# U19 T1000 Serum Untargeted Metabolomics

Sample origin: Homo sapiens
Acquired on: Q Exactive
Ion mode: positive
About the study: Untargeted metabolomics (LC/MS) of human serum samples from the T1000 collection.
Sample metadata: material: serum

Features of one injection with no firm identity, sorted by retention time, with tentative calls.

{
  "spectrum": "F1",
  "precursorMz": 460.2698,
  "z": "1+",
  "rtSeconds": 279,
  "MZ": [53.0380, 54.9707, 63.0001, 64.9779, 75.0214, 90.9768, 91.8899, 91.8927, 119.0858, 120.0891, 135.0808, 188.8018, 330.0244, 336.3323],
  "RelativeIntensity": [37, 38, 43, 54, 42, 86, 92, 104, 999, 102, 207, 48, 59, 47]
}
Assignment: Fragments with one fitting formula: 135.0808 C9H11O+, 119.0858 C9H11+.

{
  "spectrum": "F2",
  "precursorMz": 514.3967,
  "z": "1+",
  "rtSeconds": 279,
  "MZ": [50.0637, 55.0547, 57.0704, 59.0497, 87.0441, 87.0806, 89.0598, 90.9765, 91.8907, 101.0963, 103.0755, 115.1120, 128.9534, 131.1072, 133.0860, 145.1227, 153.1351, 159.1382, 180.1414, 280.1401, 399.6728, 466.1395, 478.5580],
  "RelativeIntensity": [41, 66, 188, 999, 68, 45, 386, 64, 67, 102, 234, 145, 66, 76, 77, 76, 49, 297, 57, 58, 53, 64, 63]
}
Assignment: Best ion formula, uncertain: C25H56NO9+. Confidence 0.58.
Assigned peaks: 280.1401 = C11H22NO7+; 159.1382 = C9H19O2+; 145.1227 = C8H17O2+; 133.0860 = C6H13O3+; 131.1072 = C7H15O2+; 115.1120 = C7H15O+; 103.0755 = C5H11O2+; 101.0963 = C6H13O+; 89.0598 = C4H9O2+; 87.0806 = C5H11O+; 87.0441 = C4H7O2+; 59.0497 = C3H7O+; 57.0704 = C4H9+; 55.0547 = C4H7+

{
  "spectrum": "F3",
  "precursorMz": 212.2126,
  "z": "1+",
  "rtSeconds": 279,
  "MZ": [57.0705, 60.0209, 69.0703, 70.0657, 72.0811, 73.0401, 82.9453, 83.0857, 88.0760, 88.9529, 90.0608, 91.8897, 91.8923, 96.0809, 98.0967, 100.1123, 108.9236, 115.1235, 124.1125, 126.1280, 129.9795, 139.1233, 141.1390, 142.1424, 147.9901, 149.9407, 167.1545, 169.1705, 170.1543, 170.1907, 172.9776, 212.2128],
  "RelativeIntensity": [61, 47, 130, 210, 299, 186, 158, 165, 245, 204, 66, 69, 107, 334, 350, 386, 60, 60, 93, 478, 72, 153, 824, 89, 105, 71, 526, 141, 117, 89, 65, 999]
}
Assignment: C12H26N3+; most likely C12H25N3 as [M+H]+. No structure assigned. Confidence 0.86.
Assigned peaks: 212.2128 = C12H26N3+ (precursor); 170.1907 = C11H24N+ loss of CH2N2; 169.1705 = C10H21N2+ loss of C2H5N; 167.1545 = C10H19N2+ loss of C2H7N; 141.1390 = C8H17N2+ loss of C4H9N; 139.1233 = C8H15N2+ loss of C4H11N; 126.1280 = C8H16N+ loss of C4H10N2; 124.1125 = C8H14N+ loss of C4H12N2; 115.1235 = C6H15N2+ loss of C6H11N; 100.1123 = C6H14N+ loss of C6H12N2; 98.0967 = C6H12N+ loss of C6H14N2; 96.0809 = C6H10N+ loss of C6H16N2; 83.0857 = C6H11+ loss of C6H15N3; 72.0811 = C4H10N+ loss of C8H16N2; 70.0657 = C4H8N+ loss of C8H18N2; 69.0703 = C5H9+ loss of C7H17N3; 57.0705 = C4H9+ loss of C8H17N3

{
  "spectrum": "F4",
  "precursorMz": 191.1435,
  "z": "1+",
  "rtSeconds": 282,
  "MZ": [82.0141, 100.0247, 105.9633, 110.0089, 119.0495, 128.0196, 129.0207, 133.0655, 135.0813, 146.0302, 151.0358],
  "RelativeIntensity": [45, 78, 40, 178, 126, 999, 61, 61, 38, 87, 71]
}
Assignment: Best ion formula, uncertain: C13H19O+. This spectrum alone may not be enough to confirm it. Much of the strong signal is not assigned to this ion.

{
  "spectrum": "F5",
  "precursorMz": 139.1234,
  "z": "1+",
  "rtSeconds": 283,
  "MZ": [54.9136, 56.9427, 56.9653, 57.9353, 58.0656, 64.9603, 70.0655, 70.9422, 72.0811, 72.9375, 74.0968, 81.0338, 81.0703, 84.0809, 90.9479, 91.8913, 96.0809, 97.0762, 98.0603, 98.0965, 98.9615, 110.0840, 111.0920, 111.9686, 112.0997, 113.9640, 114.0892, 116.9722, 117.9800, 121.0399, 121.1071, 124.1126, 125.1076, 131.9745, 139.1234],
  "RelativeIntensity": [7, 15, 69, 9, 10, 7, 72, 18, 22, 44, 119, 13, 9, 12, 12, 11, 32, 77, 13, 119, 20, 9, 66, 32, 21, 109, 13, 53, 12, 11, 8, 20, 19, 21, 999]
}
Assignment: Best ion formula, uncertain: C8H15N2+. This spectrum alone may not be enough to confirm it. Confidence 0.83.
Assigned peaks: 139.1234 = C8H15N2+ (precursor); 125.1076 = C7H13N2+ loss of CH2; 111.0920 = C6H11N2+ loss of C2H4; 98.0965 = C6H12N+ loss of C2H3N; 97.0762 = C5H9N2+ loss of C3H6; 96.0809 = C6H10N+ loss of C2H5N; 84.0809 = C5H10N+ loss of C3H5N; 81.0703 = C6H9+ loss of C2H6N2; 74.0968 = C4H12N+ loss of C4H3N; 72.0811 = C4H10N+ loss of C4H5N; 70.0655 = C4H8N+ loss of C4H7N; 58.0656 = C3H8N+ loss of C5H7N

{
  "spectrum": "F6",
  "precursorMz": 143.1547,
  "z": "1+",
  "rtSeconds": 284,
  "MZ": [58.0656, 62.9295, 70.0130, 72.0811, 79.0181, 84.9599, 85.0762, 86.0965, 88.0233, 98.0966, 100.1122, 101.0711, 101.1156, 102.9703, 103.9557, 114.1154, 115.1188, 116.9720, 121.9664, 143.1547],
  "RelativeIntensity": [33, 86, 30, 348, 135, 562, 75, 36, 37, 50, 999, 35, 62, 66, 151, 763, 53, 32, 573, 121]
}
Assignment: C8H19N2+; most likely C8H18N2 as [M+H]+. No structure assigned. Confidence 0.74.
Assigned peaks: 143.1547 = C8H19N2+ (precursor); 100.1122 = C6H14N+ loss of C2H5N; 98.0966 = C6H12N+ loss of C2H7N; 85.0762 = C4H9N2+ loss of C4H10; 72.0811 = C4H10N+ loss of C4H9N

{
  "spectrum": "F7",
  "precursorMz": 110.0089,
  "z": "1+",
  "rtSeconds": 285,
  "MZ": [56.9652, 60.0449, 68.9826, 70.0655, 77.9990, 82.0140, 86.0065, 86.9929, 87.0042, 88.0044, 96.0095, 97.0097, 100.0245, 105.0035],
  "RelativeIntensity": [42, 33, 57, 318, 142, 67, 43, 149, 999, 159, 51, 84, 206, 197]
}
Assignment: Likely magnesium adduct ion: MgC3H4NO2+. Confidence 0.94.

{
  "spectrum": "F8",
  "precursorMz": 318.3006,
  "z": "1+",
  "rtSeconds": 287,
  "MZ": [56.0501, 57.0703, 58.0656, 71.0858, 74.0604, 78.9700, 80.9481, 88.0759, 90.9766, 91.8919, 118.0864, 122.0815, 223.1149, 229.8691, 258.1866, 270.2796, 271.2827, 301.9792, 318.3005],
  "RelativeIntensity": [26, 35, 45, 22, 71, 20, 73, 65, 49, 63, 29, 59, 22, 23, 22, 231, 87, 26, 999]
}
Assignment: [M+H]+ of C18H39NO3; a weak lead is N,N-bis(2-hydroxyethyl)tetradecan-1-amine oxide, CCCCCCCCCCCCCC[N+]([O-])(CCO)CCO or something close to it. Confidence 0.68.
Assigned peaks: 318.3005 = C18H40NO3+ (precursor); 270.2796 = C17H36NO+ loss of CH4O2; 122.0815 = C4H12NO3+ loss of C14H28; 118.0864 = C5H12NO2+; 88.0759 = C4H10NO+; 74.0604 = C3H8NO+; 71.0858 = C5H11+; 58.0656 = C3H8N+; 57.0703 = C4H9+; 56.0501 = C3H6N+
Ranked candidates for C18H39NO3 [M+H]+: N,N-bis(2-hydroxyethyl)tetradecan-1-amine oxide, CCCCCCCCCCCCCC[N+]([O-])(CCO)CCO (0.68); other (0.32)

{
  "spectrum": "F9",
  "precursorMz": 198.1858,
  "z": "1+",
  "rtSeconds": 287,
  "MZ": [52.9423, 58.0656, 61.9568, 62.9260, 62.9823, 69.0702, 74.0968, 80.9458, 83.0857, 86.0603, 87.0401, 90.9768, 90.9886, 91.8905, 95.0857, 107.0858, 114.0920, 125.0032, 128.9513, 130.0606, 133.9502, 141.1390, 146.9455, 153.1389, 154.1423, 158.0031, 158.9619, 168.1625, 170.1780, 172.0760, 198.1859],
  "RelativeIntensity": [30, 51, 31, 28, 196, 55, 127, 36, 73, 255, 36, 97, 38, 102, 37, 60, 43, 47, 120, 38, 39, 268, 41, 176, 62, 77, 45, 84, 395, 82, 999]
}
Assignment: Best ion formula, uncertain: C12H24NO+. This spectrum alone may not be enough to confirm it.

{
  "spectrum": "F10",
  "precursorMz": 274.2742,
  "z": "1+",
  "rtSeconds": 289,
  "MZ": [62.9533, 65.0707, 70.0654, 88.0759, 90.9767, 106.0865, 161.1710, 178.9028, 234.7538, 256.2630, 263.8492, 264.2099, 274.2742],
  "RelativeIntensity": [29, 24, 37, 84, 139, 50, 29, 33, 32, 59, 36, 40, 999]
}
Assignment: Ion formula C16H36NO2+; adduct and structure open.

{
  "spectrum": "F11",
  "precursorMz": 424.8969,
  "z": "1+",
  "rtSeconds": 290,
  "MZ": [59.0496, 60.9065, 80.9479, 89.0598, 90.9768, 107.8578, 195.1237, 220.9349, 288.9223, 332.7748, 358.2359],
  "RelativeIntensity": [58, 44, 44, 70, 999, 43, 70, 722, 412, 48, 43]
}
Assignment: Fragments with one fitting formula: 89.0598 C4H9O2+, 59.0496 C3H7O+.

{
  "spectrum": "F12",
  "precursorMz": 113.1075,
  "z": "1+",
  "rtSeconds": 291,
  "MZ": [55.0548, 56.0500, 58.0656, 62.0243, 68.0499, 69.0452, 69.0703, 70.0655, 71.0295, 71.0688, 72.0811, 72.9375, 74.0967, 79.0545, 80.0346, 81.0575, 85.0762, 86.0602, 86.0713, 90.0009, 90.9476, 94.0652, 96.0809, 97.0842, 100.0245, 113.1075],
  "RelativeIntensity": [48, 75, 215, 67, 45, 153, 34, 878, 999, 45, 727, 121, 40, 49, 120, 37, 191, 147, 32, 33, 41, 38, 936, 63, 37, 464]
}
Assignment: Ion formula C6H13N2+; adduct and structure open. Confidence 1.00.
Assigned peaks: 113.1075 = C6H13N2+ (precursor); 96.0809 = C6H10N+ loss of NH3; 85.0762 = C4H9N2+ loss of C2H4; 72.0811 = C4H10N+ loss of C2H3N; 70.0655 = C4H8N+ loss of C2H5N; 69.0452 = C3H5N2+ loss of C3H8; 68.0499 = C4H6N+ loss of C2H7N; 58.0656 = C3H8N+ loss of C3H5N; 56.0500 = C3H6N+ loss of C3H7N; 55.0548 = C4H7+ loss of C2H6N2

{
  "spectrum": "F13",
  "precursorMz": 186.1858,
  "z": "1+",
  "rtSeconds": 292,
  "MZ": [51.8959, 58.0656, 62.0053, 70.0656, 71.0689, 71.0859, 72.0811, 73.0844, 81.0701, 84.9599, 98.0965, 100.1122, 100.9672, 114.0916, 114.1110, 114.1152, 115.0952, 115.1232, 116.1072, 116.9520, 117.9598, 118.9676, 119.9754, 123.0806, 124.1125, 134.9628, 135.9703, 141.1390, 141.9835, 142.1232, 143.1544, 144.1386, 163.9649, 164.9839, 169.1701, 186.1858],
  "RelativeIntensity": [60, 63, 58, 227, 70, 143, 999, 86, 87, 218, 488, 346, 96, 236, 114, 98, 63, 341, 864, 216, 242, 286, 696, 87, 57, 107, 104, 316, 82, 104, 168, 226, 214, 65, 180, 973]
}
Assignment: C11H24NO+; most likely C11H23NO as [M+H]+. No structure assigned. Confidence 0.87.
Assigned peaks: 186.1858 = C11H24NO+ (precursor); 144.1386 = C8H18NO+ loss of C3H6; 142.1232 = C8H16NO+ loss of C3H8; 124.1125 = C8H14N+ loss of C3H10O; 116.1072 = C6H14NO+ loss of C5H10; 114.0916 = C6H12NO+ loss of C5H12; 100.1122 = C6H14N+ loss of C5H10O; 98.0965 = C6H12N+ loss of C5H12O; 81.0701 = C6H9+ loss of C5H15NO; 72.0811 = C4H10N+ loss of C7H14O; 71.0859 = C5H11+ loss of C6H13NO; 70.0656 = C4H8N+ loss of C7H16O; 58.0656 = C3H8N+ loss of C8H16O
Ranked candidates for C11H23NO [M+H]+: CCC(C)CNC(=O)C(C)C(C)C (in silico) (0.07); 2,3-dimethyl-N-(3-methylbutyl)butanamide, CC(C)CCNC(=O)C(C)C(C)C (0.04); other (0.89)

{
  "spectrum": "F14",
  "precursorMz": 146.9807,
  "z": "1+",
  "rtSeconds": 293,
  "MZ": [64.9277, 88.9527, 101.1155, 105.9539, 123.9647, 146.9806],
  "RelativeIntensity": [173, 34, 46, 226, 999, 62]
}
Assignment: Reads as inorganic or metal-containing ion. Confidence 0.80.

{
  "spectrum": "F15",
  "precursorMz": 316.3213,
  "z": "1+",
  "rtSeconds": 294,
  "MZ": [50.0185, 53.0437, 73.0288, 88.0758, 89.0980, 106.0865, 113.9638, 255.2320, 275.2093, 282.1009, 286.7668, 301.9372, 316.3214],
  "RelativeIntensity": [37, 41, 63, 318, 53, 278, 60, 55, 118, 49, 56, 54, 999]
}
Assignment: Best ion formula, uncertain: C19H42NO2+. Confidence 0.76.
Assigned peaks: 316.3214 = C19H42NO2+ (precursor); 106.0865 = C4H12NO2+; 88.0758 = C4H10NO+; 73.0288 = C3H5O2+
Ranked candidates for C19H38O2 [M+NH4]+: FA 19:0, CCCCCCCCCCCCCCCCCCC(=O)O (0.29); Methyl stearate, CCCCCCCCCCCCCCCCCC(=O)OC (0.07); other (0.64)

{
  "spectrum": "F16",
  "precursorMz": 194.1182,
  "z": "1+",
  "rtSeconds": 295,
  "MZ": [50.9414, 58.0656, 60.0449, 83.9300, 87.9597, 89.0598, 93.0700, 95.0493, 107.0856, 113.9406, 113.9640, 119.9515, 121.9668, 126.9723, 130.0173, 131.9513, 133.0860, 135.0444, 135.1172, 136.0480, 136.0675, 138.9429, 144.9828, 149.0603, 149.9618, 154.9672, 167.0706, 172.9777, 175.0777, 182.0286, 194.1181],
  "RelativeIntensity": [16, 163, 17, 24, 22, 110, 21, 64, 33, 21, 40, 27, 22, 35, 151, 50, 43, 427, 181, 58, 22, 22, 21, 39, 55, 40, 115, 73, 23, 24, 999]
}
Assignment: Best ion formula, uncertain: C11H16NO2+. Confidence 0.62.
Assigned peaks: 194.1181 = C11H16NO2+ (precursor); 149.0603 = C9H9O2+ loss of C2H7N; 135.1172 = C10H15+ loss of CHNO2; 135.0444 = C8H7O2+ loss of C3H9N; 107.0856 = C8H11+ loss of C3H5NO2; 95.0493 = C6H7O+ loss of C5H9NO; 93.0700 = C7H9+ loss of C4H7NO2; 60.0449 = C2H6NO+ loss of C9H10O; 58.0656 = C3H8N+ loss of C8H8O2
Ranked candidates: (3-carboxyphenyl)methyl-trimethylazanium, C[N+](C)(C)Cc1cccc(C(=O)O)c1 as [M]+ (0.34); (4-carboxyphenyl)methyl-trimethylazanium, C[N+](C)(C)Cc1ccc(C(=O)O)cc1 as [M]+ (0.12); 1,3-Benzodioxolylbutanamine, CCC(N)Cc1ccc2c(c1)OCO2 as [M+H]+ (0.05); other (0.49)
